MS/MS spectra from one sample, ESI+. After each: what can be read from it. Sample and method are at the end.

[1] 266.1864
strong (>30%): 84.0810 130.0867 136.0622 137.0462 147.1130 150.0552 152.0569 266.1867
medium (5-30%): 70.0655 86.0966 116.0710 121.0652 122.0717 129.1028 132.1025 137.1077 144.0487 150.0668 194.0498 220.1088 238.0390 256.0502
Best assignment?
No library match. No confident formula. Small ions: 147.1130 C6H15N2O2+, 137.1077 C8H13N2+, 132.1025 C6H14NO2+, 130.0867 C6H12NO2+, 129.1028 C6H13N2O+, 122.0717 C6H8N3+, 121.0652 C8H9O+, 116.0710 C5H10NO2+, 86.0966 C5H12N+, 84.0810 C5H10N+, 70.0655 C4H8N+. Commonly read as 86.0966 (leucine or isoleucine immonium), 84.0810 (lysine or pipecolate immonium), 70.0655 (proline immonium), though other structures fit. Observed at 0.3 min.

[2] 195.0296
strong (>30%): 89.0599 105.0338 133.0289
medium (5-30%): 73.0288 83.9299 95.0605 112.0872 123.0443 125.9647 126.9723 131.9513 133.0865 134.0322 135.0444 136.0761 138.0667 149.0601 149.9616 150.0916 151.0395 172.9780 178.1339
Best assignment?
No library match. No confident formula. Small ions: 123.0443 C7H7O2+, 73.0288 C3H5O2+. Observed at 0.7 min.

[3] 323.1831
strong (>30%): 60.0561 127.0869 [C6H11N2O+]
medium (5-30%): 58.0656 [C3H8N+] 84.0810 [C5H10N+] 238.1551 [C12H20N3O2+ loss of C2H3N3O] 264.1344 [C13H18N3O3+ loss of CH5N3]
weak (<5%): 86.0965 99.0442 [C5H7O2+] 127.0393 128.0903 145.0499 176.0713 219.0768 265.1381
Annotation?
Ion formula probably C14H23N6O3+. (p = 0.58). Observed at 0.4 min.

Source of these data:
Species: Homo sapiens
MS platform: Q Exactive
Preparation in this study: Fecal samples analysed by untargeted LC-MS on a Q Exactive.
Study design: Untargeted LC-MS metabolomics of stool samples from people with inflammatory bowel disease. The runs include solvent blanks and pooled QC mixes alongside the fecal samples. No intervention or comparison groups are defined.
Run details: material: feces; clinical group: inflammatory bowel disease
Project: IBD Stool Samples Metabolomics
MassIVE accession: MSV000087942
